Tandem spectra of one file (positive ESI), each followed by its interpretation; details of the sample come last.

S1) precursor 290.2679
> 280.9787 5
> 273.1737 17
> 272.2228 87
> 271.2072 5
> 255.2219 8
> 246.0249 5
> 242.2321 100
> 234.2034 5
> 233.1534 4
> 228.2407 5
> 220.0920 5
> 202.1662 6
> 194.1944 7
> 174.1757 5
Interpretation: Ion formula probably C16H36NO3+. This scan alone may not settle the call. Much of the strong signal is not assigned to this ion. Elutes at 402 s.

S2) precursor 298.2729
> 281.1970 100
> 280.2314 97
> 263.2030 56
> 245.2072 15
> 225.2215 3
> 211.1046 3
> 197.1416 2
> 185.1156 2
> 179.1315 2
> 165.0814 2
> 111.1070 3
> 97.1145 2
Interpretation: Ion formula probably C18H36NO2+. Much of the strong signal is not assigned to this ion. Elutes at 417 s.

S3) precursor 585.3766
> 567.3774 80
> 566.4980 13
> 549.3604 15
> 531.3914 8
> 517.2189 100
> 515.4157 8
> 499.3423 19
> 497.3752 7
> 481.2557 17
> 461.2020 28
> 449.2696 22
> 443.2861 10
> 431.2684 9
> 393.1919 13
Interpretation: Ion formula C35H53O7+; adduct and structure open. This scan alone may not settle the call. Much of the strong signal is not assigned to this ion. Elutes at 423 s.

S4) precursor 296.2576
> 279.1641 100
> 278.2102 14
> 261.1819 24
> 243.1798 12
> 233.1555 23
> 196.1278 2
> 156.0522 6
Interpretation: Ion formula C18H34NO2+; adduct and structure open. This scan alone may not settle the call. Much of the strong signal is not assigned to this ion. Elutes at 404 s.

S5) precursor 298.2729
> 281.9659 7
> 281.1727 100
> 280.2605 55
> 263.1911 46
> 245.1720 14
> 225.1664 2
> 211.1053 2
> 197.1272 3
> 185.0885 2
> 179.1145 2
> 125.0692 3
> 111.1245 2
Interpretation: Ion formula probably C18H36NO2+. Much of the strong signal is not assigned to this ion. Elutes at 408 s.

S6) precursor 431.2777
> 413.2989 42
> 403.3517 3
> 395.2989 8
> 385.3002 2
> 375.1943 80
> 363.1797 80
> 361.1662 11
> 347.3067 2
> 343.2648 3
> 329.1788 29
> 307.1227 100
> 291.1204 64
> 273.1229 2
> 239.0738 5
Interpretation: Ion formula C26H39O5+; adduct and structure open. This scan alone may not settle the call. Much of the strong signal is not assigned to this ion. Elutes at 418 s.

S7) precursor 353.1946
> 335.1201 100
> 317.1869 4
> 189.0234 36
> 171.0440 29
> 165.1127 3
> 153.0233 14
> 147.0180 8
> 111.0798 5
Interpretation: Ion formula C19H29O6+; adduct and structure open. This scan alone may not settle the call. Much of the strong signal is not assigned to this ion. Elutes at 429 s.

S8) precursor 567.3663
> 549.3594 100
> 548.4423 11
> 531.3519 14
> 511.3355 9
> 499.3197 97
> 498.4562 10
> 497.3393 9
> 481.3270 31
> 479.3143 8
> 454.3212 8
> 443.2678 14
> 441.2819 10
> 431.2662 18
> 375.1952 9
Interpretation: Ion formula C35H51O6+; adduct and structure open. This scan alone may not settle the call. Elutes at 403 s.

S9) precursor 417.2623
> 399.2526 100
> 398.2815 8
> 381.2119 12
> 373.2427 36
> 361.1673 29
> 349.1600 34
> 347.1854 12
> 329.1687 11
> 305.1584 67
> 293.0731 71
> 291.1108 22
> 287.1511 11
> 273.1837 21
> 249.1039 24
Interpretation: Ion formula probably C25H37O5+. Much of the strong signal is not assigned to this ion. Elutes at 416 s.

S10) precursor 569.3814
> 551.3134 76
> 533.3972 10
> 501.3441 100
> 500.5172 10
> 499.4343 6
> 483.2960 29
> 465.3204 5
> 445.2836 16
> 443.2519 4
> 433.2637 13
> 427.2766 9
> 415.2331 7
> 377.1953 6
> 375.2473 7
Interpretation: Ion formula C35H53O6+; adduct and structure open. This scan alone may not settle the call. Much of the strong signal is not assigned to this ion. Elutes at 421 s.

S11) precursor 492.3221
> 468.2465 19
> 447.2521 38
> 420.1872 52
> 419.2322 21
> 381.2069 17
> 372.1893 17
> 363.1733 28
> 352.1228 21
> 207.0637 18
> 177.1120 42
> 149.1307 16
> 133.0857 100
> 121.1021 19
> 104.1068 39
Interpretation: Low-mass fragments fit 133.0857 C6H13O3+, 104.1068 C5H14NO+. Elutes at 410 s.

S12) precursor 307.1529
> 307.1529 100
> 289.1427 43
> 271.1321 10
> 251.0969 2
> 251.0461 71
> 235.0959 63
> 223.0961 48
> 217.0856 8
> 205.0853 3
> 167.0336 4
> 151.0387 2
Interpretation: Ion C17H23O5+, likely [M+H]+ of C17H22O5; structure open. Elutes at 412 s.
Peak formulas, by exact mass: 307.1529 precursor | 289.1427 C17H21O4+ | 271.1321 C17H19O3+ | 235.0959 C13H15O4+ | 223.0961 C12H15O4+ | 217.0856 C13H13O3+ | 167.0336 C8H7O4+

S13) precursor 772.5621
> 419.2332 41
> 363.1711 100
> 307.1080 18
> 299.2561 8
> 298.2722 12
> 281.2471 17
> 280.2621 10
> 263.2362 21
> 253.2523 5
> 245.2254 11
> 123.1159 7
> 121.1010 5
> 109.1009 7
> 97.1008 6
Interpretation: Low-mass fragments fit 123.1159 C9H15+, 109.1009 C8H13+, 97.1008 C7H13+. Elutes at 422 s.

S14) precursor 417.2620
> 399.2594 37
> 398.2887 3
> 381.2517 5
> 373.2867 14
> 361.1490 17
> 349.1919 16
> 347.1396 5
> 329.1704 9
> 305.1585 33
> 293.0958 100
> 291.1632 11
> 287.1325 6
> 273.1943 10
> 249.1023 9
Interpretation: Ion formula probably C25H37O5+. This scan alone may not settle the call. Much of the strong signal is not assigned to this ion. Elutes at 406 s.

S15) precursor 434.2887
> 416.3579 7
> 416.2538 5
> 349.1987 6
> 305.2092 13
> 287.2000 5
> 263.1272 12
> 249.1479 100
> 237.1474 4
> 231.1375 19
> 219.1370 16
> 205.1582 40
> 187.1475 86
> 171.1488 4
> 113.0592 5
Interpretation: Ion formula probably C25H40NO5+. Elutes at 406 s.
Peak formulas, by exact mass: 349.1987 C20H29O5+ | 305.2092 C19H29O3+ | 287.2000 C19H27O2+ | 263.1272 C15H19O4+ | 249.1479 C15H21O3+ | 237.1474 C14H21O3+ | 231.1375 C15H19O2+ | 219.1370 C14H19O2+ | 205.1582 C14H21O+ | 187.1475 C14H19+ | 113.0592 C6H9O2+

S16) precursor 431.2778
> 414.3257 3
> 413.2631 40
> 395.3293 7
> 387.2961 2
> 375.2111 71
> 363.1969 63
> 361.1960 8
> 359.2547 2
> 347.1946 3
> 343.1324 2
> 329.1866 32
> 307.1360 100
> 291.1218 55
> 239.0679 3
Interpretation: Ion formula C26H39O5+; adduct and structure open. This scan alone may not settle the call. Much of the strong signal is not assigned to this ion. Elutes at 427 s.

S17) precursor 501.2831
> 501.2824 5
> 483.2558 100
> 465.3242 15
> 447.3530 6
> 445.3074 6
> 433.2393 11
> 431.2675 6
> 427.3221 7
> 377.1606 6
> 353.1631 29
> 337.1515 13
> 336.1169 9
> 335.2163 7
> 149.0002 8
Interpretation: Ion formula probably C29H41O7+. This scan alone may not settle the call. Much of the strong signal is not assigned to this ion. Elutes at 429 s.

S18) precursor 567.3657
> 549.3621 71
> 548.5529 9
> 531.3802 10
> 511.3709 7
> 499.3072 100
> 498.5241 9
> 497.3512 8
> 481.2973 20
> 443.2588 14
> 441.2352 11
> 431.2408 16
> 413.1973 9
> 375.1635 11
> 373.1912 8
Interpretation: Ion formula C35H51O6+; adduct and structure open. This scan alone may not settle the call. Elutes at 421 s.

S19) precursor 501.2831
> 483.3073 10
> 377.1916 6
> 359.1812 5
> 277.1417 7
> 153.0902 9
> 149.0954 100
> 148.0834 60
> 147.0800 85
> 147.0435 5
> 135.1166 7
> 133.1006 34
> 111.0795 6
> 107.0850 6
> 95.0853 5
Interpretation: Ion C29H41O7+, likely [M+H]+ of C29H40O7; structure open. Elutes at 429 s.
Peak formulas, by exact mass: 277.1417 C16H21O4+ | 153.0902 C9H13O2+ | 149.0954 C10H13O+ | 147.0800 C10H11O+ | 147.0435 C9H7O2+ | 135.1166 C10H15+ | 133.1006 C10H13+ | 111.0795 C7H11O+ | 107.0850 C8H11+ | 95.0853 C7H11+

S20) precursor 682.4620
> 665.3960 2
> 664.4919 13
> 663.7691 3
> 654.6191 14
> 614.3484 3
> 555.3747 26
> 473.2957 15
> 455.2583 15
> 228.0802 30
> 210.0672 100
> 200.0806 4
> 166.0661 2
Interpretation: Tentatively Enniatin A, CCC(C)C1C(=O)OC(C(C)C)C(=O)N(C)C(C(C)CC)C(=O)OC(C(C)C)C(=O)N(C)C(C(C)CC)C(=O)OC(C(C)C)C(=O)N1C or a related isomer (C36H63N3O9, [M+H]+). This scan alone may not settle the call. Elutes at 423 s.
Candidates for C36H63N3O9 [M+H]+, with the chance of each: Enniatin A, CCC(C)C1C(=O)OC(C(C)C)C(=O)N(C)C(C(C)CC)C(=O)OC(C(C)C)C(=O)N(C)C(C(C)CC)C(=O)OC(C(C)C)C(=O)N1C 70% | none of these 30%
Peak formulas, by exact mass: 473.2957 C24H43NO8+• | 228.0802 C17H10N+ | 210.0672 C14H10O2+•

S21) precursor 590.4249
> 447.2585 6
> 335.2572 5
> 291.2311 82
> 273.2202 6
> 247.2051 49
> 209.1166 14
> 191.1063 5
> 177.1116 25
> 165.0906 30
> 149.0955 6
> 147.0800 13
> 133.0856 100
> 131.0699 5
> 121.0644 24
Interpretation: Tentatively CCCCCCCCCc1ccc(OCCOCCOCCOCCOCCOCCOCCOCCO)cc1 or a related isomer (C31H56O9, [M+NH4]+). Elutes at 412 s.
Candidates for C31H56O9 [M+NH4]+, with the chance of each: CCCCCCCCCc1ccc(OCCOCCOCCOCCOCCOCCOCCOCCO)cc1 32% | CCCCCCC(C)(C)c1ccc(OCCOCCOCCOCCOCCOCCOCCOCCO)cc1 6% | CCC(C)CCC(CC)c1ccc(OCCOCCOCCOCCOCCOCCOCCOCCO)cc1 4% | CCCCC(CCCC)c1ccc(OCCOCCOCCOCCOCCOCCOCCOCCO)cc1 4% | CCCCCC(C)(CC)c1ccc(OCCOCCOCCOCCOCCOCCOCCOCCO)cc1 3% | none of these 51%
Peak formulas, by exact mass: 447.2585 C22H39O9+ | 291.2311 C19H31O2+ | 273.2202 C19H29O+ | 247.2051 C17H27O+ | 209.1166 C12H17O3+ | 191.1063 C12H15O2+ | 165.0906 C10H13O2+ | 149.0955 C10H13O+ | 147.0800 C10H11O+ | 131.0699 C6H11O3+ | 121.0644 C8H9O+

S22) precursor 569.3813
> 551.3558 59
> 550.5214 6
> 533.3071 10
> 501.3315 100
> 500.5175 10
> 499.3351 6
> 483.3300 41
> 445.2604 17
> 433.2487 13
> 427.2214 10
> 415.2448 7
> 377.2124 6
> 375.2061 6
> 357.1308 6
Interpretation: Ion formula C35H53O6+; adduct and structure open. This scan alone may not settle the call. Elutes at 431 s.

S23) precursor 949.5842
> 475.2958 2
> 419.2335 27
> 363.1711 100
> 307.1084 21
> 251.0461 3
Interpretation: Ion formula probably C56H87O8P2+. Elutes at 419 s.
Candidates for C28H43O4P [2M+H]+, with the chance of each: bis(2,4-ditert-butylphenyl) hydrogen phosphate, CC(C)(C)c1ccc(OP(=O)(O)Oc2ccc(C(C)(C)C)cc2C(C)(C)C)c(C(C)(C)C)c1 30% | bis(2,6-ditert-butylphenyl) hydrogen phosphate, CC(C)(C)c1cccc(C(C)(C)C)c1OP(=O)(O)Oc1c(C(C)(C)C)cccc1C(C)(C)C 6% | bis(2,3-ditert-butylphenyl) hydrogen phosphate, CC(C)(C)c1cccc(OP(=O)(O)Oc2cccc(C(C)(C)C)c2C(C)(C)C)c1C(C)(C)C 3% | none of these 61%
Peak formulas, by exact mass: 363.1711 C20H28O4P+ | 307.1084 C16H20O4P+

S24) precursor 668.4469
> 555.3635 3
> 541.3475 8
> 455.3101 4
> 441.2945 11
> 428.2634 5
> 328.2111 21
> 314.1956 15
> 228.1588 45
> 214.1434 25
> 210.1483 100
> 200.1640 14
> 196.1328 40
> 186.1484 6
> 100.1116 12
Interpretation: Tentatively CCC(C)C1C(=O)OC(C(C)C)C(=O)N(C)C(CC(C)C)C(=O)OC(C(C)C)C(=O)N(C)C(C(C)C)C(=O)OC(C(C)C)C(=O)N1C or a related isomer (C35H61N3O9, [M+H]+). Elutes at 404 s.
Candidates for C35H61N3O9 [M+H]+, with the chance of each: Enniatin A1, CCC(C)C1C(=O)OC(C(C)C)C(=O)N(C)C(C(C)CC)C(=O)OC(C(C)C)C(=O)N(C)C(C(C)C)C(=O)OC(C(C)C)C(=O)N1C 30% | CCC(C)C1C(=O)OC(C(C)C)C(=O)N(C)C(CC(C)C)C(=O)OC(C(C)C)C(=O)N(C)C(C(C)C)C(=O)OC(C(C)C)C(=O)N1C 7% | Enniatin E, CCC(C)C1C(=O)OC(C(C)C)C(=O)N(C)C(C(C)C)C(=O)OC(C(C)C)C(=O)N(C)C(CC(C)C)C(=O)OC(C(C)C)C(=O)N1C 4% | CCC(C)C1C(=O)OC(C(C)C)C(=O)N(C)C(C(C)C)C(=O)OC(C(C)C)C(=O)N(C)C(C(C)C)C(=O)OC(CC(C)C)C(=O)N1C 3% | none of these 56%
Peak formulas, by exact mass: 541.3475 C28H49N2O8+ | 455.3101 C24H43N2O6+ | 441.2945 C23H41N2O6+ | 428.2634 C22H38NO7+ | 328.2111 C17H30NO5+ | 314.1956 C16H28NO5+ | 228.1588 C12H22NO3+ | 214.1434 C11H20NO3+ | 210.1483 C12H20NO2+ | 200.1640 C11H22NO2+ | 196.1328 C11H18NO2+ | 186.1484 C10H20NO2+ | 100.1116 C6H14N+

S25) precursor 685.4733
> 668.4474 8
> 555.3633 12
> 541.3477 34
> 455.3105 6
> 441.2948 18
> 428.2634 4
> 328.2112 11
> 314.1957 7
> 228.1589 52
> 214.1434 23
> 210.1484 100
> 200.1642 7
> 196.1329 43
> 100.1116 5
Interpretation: Ion C35H65N4O9+, likely [M+NH4]+ of C35H61N3O9; structure open. Elutes at 403 s.
Candidates for C35H61N3O9 [M+NH4]+, with the chance of each: Enniatin A1, CCC(C)C1C(=O)OC(C(C)C)C(=O)N(C)C(C(C)CC)C(=O)OC(C(C)C)C(=O)N(C)C(C(C)C)C(=O)OC(C(C)C)C(=O)N1C 10% | CCC(C)C1C(=O)OC(C(C)C)C(=O)N(C)C(CC(C)C)C(=O)OC(C(C)C)C(=O)N(C)C(C(C)C)C(=O)OC(C(C)C)C(=O)N1C 3% | none of these 87%
Peak formulas, by exact mass: 668.4474 C35H62N3O9+ | 555.3633 C29H51N2O8+ | 541.3477 C28H49N2O8+ | 455.3105 C24H43N2O6+ | 441.2948 C23H41N2O6+ | 428.2634 C22H38NO7+ | 328.2112 C17H30NO5+ | 314.1957 C16H28NO5+ | 228.1589 C12H22NO3+ | 214.1434 C11H20NO3+ | 210.1484 C12H20NO2+ | 200.1642 C11H22NO2+ | 196.1329 C11H18NO2+ | 100.1116 C6H14N+

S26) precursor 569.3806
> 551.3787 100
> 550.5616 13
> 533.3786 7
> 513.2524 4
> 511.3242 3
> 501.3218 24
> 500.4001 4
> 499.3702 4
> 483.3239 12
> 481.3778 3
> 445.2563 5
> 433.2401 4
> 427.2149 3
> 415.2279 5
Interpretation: Ion formula C35H53O6+; adduct and structure open. This scan alone may not settle the call. Much of the strong signal is not assigned to this ion. Elutes at 401 s.

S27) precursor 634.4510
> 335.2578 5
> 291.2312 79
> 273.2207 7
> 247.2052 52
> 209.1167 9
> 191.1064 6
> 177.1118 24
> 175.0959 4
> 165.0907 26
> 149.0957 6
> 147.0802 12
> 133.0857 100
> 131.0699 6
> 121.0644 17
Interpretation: Tentatively Nonoxynol-9, CCCCCCCCCc1ccc(OCCOCCOCCOCCOCCOCCOCCOCCOCCO)cc1 (C33H60O10, [M+NH4]+). Elutes at 405 s.
Candidates for C33H60O10 [M+NH4]+, with the chance of each: Nonoxynol-9, CCCCCCCCCc1ccc(OCCOCCOCCOCCOCCOCCOCCOCCOCCO)cc1 52% | CCC(C)CCC(CC)c1ccc(OCCOCCOCCOCCOCCOCCOCCOCCOCCO)cc1 7% | CCC(C)CC(C)(CC)c1ccc(OCCOCCOCCOCCOCCOCCOCCOCCOCCO)cc1 6% | CCCCCCC(C)(C)c1ccc(OCCOCCOCCOCCOCCOCCOCCOCCOCCO)cc1 5% | none of these 30%
Peak formulas, by exact mass: 335.2578 C21H35O3+ | 291.2312 C19H31O2+ | 273.2207 C19H29O+ | 247.2052 C17H27O+ | 209.1167 C12H17O3+ | 191.1064 C12H15O2+ | 177.1118 C8H17O4+ | 175.0959 C8H15O4+ | 165.0907 C10H13O2+ | 149.0957 C10H13O+ | 147.0802 C10H11O+ | 133.0857 C6H13O3+ | 131.0699 C6H11O3+ | 121.0644 C8H9O+

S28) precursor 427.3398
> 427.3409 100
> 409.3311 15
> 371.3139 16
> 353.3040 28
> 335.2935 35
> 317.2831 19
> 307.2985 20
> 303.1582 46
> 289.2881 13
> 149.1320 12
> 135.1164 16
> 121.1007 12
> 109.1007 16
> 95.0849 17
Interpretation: Ion formula probably C25H47O5+. Elutes at 418 s.
Peak formulas, by exact mass: 427.3409 precursor | 409.3311 C25H45O4+ | 371.3139 C22H43O4+ | 353.3040 C22H41O3+ | 335.2935 C22H39O2+ | 317.2831 C22H37O+ | 307.2985 C21H39O+ | 289.2881 C21H37+ | 149.1320 C11H17+ | 135.1164 C10H15+ | 121.1007 C9H13+ | 109.1007 C8H13+ | 95.0849 C7H11+

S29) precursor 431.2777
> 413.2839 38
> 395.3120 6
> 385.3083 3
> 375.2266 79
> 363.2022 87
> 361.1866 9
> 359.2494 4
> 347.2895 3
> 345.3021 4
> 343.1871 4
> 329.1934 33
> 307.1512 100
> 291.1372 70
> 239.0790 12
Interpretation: Ion formula C26H39O5+; adduct and structure open. This scan alone may not settle the call. Much of the strong signal is not assigned to this ion. Elutes at 408 s.

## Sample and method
Source given for the study: soil microbial community
Instrument: LTQ Orbitrap Velos Pro
Method: LC-MS/MS positive mode, reversed-phase lipidomics
Material: arid grassland soil
Treatment: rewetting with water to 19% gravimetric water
Time: 90 min after wet-up
Dataset: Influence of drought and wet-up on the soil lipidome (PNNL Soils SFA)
Keywords: soil lipidomics, drought, wet-up
Accession: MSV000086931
